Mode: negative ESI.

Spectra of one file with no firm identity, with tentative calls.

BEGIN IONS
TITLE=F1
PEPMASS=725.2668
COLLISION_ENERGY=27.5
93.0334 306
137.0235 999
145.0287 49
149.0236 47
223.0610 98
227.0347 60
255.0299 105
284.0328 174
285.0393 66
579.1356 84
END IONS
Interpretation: Ranked ion formulas (unconfirmed): C35H41N4O13- (95% of fragment height).

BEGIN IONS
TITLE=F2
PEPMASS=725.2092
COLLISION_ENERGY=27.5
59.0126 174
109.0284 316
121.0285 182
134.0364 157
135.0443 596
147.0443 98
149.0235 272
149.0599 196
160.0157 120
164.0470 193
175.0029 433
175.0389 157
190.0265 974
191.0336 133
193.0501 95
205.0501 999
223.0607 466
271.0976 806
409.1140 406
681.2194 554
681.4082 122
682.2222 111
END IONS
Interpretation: Tentative composition C36H37O16-. Confidence 0.59.
Peaks:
121.0285 C7H5O2-
134.0364 C8H6O2-•
135.0443 C8H7O2-
147.0443 C9H7O2-
149.0235 C8H5O3-
149.0599 C9H9O2-
164.0470 C9H8O3-•
190.0265 C10H6O4-•
193.0501 C10H9O4-
205.0501 C11H9O4-
223.0607 C11H11O5-
271.0976 C16H15O4-
409.1140 C19H21O10-
681.2194 C35H37O14-

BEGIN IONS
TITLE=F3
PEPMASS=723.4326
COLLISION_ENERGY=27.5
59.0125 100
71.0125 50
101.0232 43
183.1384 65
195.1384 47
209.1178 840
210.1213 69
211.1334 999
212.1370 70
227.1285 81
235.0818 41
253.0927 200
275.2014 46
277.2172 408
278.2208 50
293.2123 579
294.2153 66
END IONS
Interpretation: Ranked ion formulas (unconfirmed): C40H59N4O8- (96% of fragment height).

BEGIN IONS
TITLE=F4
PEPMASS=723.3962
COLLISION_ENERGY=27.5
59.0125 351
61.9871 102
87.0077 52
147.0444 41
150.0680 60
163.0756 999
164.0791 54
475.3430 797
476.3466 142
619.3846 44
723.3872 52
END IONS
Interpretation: Tentative composition C38H59O13-. Confidence 0.51.
Peaks:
147.0444 C9H7O2-
163.0756 C10H11O2-
475.3430 C29H47O5-
619.3846 C35H55O9-
723.3872 precursor

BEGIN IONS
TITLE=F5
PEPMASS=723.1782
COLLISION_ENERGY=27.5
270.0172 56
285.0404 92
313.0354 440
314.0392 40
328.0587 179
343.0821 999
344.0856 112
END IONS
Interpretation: Tentative composition C32H35O19-. Confidence 0.78.
Peaks:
285.0404 C15H9O6-
313.0354 C16H9O7-
328.0587 C17H12O7-•
343.0821 C18H15O7-

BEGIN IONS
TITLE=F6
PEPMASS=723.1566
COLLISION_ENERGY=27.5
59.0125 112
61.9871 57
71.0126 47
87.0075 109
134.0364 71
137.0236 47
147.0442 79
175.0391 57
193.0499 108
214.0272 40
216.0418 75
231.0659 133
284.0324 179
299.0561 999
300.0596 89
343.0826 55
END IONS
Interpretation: Tentative composition C35H31O17-. Confidence 0.83.
Peaks:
137.0236 C7H5O3-
147.0442 C9H7O2-
175.0391 C10H7O3-
193.0499 C10H9O4-
231.0659 C13H11O4-
284.0324 C15H8O6-•
299.0561 C16H11O6-
343.0826 C18H15O7-

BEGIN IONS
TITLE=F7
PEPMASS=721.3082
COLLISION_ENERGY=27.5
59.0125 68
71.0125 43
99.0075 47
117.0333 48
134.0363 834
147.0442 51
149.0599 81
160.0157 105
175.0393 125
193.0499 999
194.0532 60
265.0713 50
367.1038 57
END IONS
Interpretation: Ranked ion formulas (unconfirmed): C37H45N4O11- (93% of fragment height).

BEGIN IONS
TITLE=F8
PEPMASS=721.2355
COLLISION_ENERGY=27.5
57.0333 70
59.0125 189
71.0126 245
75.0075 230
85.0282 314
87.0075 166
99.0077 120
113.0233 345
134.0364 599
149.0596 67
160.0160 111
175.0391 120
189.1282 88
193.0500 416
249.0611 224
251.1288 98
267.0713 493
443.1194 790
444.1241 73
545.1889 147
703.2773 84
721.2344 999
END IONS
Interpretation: Tentative composition C34H41O17-. Confidence 0.81.
Peaks:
134.0364 C8H6O2-•
175.0391 C10H7O3-
189.1282 C13H17O-
193.0500 C10H9O4-
249.0611 C9H13O8-
251.1288 C14H19O4-
267.0713 C9H15O9-
443.1194 C19H23O12-
545.1889 C24H33O14-
721.2344 precursor
